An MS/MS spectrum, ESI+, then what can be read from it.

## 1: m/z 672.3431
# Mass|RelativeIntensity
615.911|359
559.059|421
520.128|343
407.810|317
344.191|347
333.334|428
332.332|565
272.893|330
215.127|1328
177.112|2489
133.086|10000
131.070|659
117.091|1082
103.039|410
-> Low-mass fragments fit 133.086 C6H13O3+, 131.070 C6H11O3+, 117.091 C6H13O2+. Often a marker: 133.086 (polyethylene glycol unit); isomers are possible. Formula: undetermined. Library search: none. It comes off at 1024 s.

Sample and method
Organism: Homo sapiens
MS platform: LTQ Orbitrap Velos
Preparation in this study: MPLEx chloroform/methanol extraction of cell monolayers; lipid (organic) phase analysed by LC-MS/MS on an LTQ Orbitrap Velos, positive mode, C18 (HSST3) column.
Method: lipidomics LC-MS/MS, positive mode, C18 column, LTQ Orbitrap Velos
Time: 0 h
Material: cultured lung cells, lipid extract
Extract: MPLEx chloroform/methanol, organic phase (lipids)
Treatment: pandemic H1N1 influenza virus (Cal04)
Strain: Calu-3
Data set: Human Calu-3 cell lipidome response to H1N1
